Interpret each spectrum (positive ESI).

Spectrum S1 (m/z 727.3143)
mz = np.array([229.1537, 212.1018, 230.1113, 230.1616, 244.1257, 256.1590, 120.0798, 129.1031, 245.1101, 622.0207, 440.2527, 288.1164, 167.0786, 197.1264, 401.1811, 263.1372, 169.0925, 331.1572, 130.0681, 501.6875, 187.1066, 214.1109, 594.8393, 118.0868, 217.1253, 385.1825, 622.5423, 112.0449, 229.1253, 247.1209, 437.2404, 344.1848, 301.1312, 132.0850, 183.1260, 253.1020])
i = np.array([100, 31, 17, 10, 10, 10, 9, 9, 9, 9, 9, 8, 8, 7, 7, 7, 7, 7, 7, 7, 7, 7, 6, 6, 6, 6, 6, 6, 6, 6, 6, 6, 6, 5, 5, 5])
Small ions: 120.0798 C8H10N+, 118.0868 C5H12NO2+. No confident formula. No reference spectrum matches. It comes off at 797 s.

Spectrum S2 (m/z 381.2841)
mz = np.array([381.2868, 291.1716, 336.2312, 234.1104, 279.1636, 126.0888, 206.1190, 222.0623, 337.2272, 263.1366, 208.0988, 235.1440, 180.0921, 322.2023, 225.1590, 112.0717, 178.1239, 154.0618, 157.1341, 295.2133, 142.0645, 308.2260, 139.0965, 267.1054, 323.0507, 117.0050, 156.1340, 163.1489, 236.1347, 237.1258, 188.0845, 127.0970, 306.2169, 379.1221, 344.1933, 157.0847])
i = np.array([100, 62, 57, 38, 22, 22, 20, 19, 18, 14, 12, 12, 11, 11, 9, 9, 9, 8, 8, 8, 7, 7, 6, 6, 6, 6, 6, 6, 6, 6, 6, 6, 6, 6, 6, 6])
Best ion formula, uncertain: C20H37N4O3+. This scan alone may not settle the call. It comes off at 594 s.

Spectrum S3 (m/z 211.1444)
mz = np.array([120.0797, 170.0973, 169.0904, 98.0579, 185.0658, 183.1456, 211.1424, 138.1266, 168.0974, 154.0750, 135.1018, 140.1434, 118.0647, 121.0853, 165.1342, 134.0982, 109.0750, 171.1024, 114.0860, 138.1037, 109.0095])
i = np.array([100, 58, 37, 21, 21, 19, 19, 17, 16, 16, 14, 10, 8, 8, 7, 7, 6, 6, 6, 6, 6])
The ion is C11H19N2O2+. It comes off at 527 s.

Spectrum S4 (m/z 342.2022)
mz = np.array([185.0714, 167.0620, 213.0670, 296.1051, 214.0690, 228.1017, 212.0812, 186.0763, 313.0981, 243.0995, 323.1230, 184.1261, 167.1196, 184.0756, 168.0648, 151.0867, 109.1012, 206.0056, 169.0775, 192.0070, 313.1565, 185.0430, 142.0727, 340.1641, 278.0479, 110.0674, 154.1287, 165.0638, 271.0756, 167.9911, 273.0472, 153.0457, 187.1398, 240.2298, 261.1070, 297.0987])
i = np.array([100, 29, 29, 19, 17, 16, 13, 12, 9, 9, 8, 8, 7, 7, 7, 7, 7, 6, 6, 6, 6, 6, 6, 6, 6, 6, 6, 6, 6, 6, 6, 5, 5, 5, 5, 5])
The ion is C19H29NNaO3+. Another ion of the same compound would help confirm this. Some main peaks are unassigned, so the spectrum may be mixed. It comes off at 564 s.

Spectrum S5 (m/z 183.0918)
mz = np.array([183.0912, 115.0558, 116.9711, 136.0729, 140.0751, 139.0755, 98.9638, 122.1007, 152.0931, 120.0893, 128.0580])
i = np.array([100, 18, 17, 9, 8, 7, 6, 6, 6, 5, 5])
Best ion formula, uncertain: C12H11N2+. This scan alone may not settle the call. It comes off at 642 s.

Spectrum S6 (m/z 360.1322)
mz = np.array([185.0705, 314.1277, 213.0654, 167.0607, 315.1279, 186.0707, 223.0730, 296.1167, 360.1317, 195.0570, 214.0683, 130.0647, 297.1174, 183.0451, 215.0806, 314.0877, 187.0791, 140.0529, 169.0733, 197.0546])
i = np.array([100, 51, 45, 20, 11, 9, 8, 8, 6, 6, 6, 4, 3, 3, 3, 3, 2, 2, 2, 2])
[M+H]+ of C21H17N3O3, probably O=C(NC(Cc1ccccc1)C(=O)O)c1nccc2c1[nH]c1ccccc12. It comes off at 563 s.
Candidates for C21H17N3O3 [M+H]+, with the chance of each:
  O=C(NC(Cc1ccccc1)C(=O)O)c1nccc2c1[nH]c1ccccc12 0.72
  something else 0.28
Peak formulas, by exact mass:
  m/z 360.1317 C21H18N3O3+ precursor
  m/z 314.1277 C20H16N3O+ (CH2O2 lost)
  m/z 296.1167 C20H14N3+ (CH2O2 + H2O lost)
  m/z 213.0654 C12H9N2O2+
  m/z 185.0705 C11H9N2O+
  m/z 167.0607 C11H7N2+
  m/z 130.0647 C9H8N+

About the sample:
Acquired on: maXis
Method: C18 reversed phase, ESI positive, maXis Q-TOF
Run type: medium control
Medium: BHI liquid medium
Study: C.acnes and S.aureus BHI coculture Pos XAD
